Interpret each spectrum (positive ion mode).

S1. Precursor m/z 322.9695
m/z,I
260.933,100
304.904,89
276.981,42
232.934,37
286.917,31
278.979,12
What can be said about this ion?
Likely inorganic or metal-containing ion. Confidence 0.65. Elutes at 1002 s. Energy setting: 35.

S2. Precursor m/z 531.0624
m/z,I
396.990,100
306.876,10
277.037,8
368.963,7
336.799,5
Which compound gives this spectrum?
Likely inorganic or metal-containing ion. A better scan would help confirm this. Confidence 0.78. Elutes at 1005 s. Energy setting: 35.

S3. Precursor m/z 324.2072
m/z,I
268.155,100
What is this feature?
Best ion formula, uncertain: C20H26N3O+. A better scan would help confirm this. Elutes at 1104 s. Energy setting: 35.

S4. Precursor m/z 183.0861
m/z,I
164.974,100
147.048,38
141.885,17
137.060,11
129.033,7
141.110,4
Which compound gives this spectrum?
Likely inorganic or metal-containing ion. A better scan would help confirm this. Confidence 0.78. Elutes at 1184 s. Energy setting: 35.

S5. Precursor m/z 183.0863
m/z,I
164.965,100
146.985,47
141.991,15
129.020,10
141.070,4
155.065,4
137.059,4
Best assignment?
Likely inorganic or metal-containing ion. A better scan would help confirm this. Confidence 0.78. Elutes at 1210 s. Energy setting: 35.

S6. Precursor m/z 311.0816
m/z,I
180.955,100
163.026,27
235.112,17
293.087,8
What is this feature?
Best ion formula, uncertain: C12H15N4O4S+. A better scan would help confirm this. Some main peaks are unassigned, so the spectrum may be mixed. Elutes at 1241 s. Energy setting: 35.

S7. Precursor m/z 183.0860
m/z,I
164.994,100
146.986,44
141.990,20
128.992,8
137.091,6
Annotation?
Best ion formula, uncertain: C6H15O6+. A better scan would help confirm this. Some main peaks are unassigned, so the spectrum may be mixed. Elutes at 1383 s. Energy setting: 35.

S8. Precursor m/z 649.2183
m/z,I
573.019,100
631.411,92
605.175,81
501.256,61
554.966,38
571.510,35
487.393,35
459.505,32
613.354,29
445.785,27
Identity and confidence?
Best ion formula, uncertain: C24H41O20+. Some main peaks are unassigned, so the spectrum may be mixed. Elutes at 1492 s. Energy setting: 35.

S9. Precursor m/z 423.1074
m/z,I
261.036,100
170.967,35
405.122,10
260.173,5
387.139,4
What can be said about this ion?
Formula: undetermined. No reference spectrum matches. Elutes at 1540 s. Energy setting: 35.

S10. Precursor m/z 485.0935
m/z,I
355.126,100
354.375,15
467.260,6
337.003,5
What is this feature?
Formula: undetermined. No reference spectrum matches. Elutes at 1560 s. Energy setting: 35.

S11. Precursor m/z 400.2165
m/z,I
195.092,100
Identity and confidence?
Formula: undetermined. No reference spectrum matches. Elutes at 1680 s. Energy setting: 35.

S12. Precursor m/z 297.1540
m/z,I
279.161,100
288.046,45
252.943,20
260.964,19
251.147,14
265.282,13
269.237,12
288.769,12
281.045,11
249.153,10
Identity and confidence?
Best ion formula, uncertain: C12H25O8+. A better scan would help confirm this. Some main peaks are unassigned, so the spectrum may be mixed. Elutes at 1850 s. Energy setting: 35.

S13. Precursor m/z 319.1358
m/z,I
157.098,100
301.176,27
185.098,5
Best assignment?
Best ion formula, uncertain: C12H24NaO8+. Another ion of the same compound would help confirm this. Elutes at 1854 s. Energy setting: 35.

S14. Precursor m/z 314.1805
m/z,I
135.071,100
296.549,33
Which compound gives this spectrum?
Best ion formula, uncertain: C12H28NO8+. Another ion of the same compound would help confirm this. Some main peaks are unassigned, so the spectrum may be mixed. Elutes at 1859 s. Energy setting: 35.

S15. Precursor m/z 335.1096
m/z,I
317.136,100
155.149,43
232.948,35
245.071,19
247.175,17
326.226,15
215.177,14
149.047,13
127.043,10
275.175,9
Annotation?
Best ion formula, uncertain: C12H24KO8+. Another ion of the same compound would help confirm this. Some main peaks are unassigned, so the spectrum may be mixed. Elutes at 1859 s. Energy setting: 35.

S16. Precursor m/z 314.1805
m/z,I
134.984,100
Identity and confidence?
Best ion formula, uncertain: C12H28NO8+. Another ion of the same compound would help confirm this. Some main peaks are unassigned, so the spectrum may be mixed. Elutes at 1862 s. Energy setting: 35.

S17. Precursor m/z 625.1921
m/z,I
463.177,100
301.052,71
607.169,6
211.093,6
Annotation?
Tentative formulas, best first: C33H29N4O9+ (65% of fragment height). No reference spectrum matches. Elutes at 1896 s. Energy setting: 35.

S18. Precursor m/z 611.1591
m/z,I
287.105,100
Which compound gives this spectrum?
The ion is C27H31O16+. A better scan would help confirm this. Elutes at 1931 s. Energy setting: 35.

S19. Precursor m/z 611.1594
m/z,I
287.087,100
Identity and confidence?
The ion is C27H31O16+. A better scan would help confirm this. Confidence 0.98. Elutes at 1934 s. Energy setting: 35.
Ranked candidates for C27H30O16 [M+H]+: Cyanidin-3-O-sophoroside, [O-]c1cc(-c2[o+]c3cc(O)cc(O)c3cc2OC2OC(CO)C(O)C(O)C2OC2OC(CO)C(O)C(O)C2O)ccc1O 6%; Luteolin-7,3'-di-O-glucoside, O=c1cc(-c2ccc(O)c(OC3OC(CO)C(O)C(O)C3O)c2)oc2cc(OC3OC(CO)C(O)C(O)C3O)cc(O)c12 4%; other 90%

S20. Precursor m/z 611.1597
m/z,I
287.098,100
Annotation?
Best ion formula, uncertain: C27H31O16+. A better scan would help confirm this. Confidence 0.88. Elutes at 1937 s. Energy setting: 35.
Fragment ions: 287.098 = C9H19O10+

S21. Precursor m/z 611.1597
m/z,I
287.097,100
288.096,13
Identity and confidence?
Best ion formula, uncertain: C27H31O16+. Confidence 0.89. Elutes at 1938 s. Energy setting: 35.
Fragment ions: 287.097 = C9H19O10+

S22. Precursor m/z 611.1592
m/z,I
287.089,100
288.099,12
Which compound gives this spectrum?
The ion is C27H31O16+. A better scan would help confirm this. Elutes at 1943 s. Energy setting: 35.

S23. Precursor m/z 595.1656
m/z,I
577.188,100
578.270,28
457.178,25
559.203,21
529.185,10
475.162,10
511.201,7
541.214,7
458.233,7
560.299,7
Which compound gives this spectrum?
Best ion formula, uncertain: C27H31O15+. A better scan would help confirm this. Some main peaks are unassigned, so the spectrum may be mixed. Elutes at 2043 s. Energy setting: 35.

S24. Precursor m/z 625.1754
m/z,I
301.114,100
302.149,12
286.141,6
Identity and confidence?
Best ion formula, uncertain: C28H33O16+. Confidence 0.89. Elutes at 2056 s. Energy setting: 35.
Fragment ions: 301.114 = C10H21O10+

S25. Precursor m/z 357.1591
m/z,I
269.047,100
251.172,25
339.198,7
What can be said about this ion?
Tentative formulas, best first: C23H21N2O2+ (44% of fragment height); C15H25N4O4S+ (72% of fragment height). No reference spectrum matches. Elutes at 2093 s. Energy setting: 35.

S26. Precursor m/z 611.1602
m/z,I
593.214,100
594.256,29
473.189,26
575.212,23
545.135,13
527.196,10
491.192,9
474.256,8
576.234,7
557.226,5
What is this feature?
Best ion formula, uncertain: C27H31O16+. A better scan would help confirm this. Some main peaks are unassigned, so the spectrum may be mixed. Elutes at 2102 s. Energy setting: 35.

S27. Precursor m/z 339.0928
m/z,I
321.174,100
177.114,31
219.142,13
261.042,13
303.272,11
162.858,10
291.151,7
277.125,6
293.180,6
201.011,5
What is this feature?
Best ion formula, uncertain: C12H19O11+. A better scan would help confirm this. Some main peaks are unassigned, so the spectrum may be mixed. Elutes at 2106 s. Energy setting: 35.

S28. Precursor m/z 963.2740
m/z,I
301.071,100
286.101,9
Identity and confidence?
Ion C44H51O24+, likely [M]+ of C44H51O24; structure open. Confidence 0.72. Elutes at 2140 s. Energy setting: 35.
Fragment ions: 301.071 = C16H13O6+

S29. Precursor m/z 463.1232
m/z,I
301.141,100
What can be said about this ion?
Best ion formula, uncertain: C22H23O11+. A better scan would help confirm this. Elutes at 2149 s. Energy setting: 35.

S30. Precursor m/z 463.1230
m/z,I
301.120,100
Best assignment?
Best ion formula, uncertain: C22H23O11+. A better scan would help confirm this. Elutes at 2153 s. Energy setting: 35.

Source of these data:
Listed for the study as a whole: Petroselinum crispum, blank sample
Mass spectrometer: LTQ-FT (Thermo Fisher Scientific)
This injection: treatment: cultivation shelf grown, 15N labeled; tissue: shoot; organism: Petroselinum crispum
Data set: LC-MS analysis of parsley
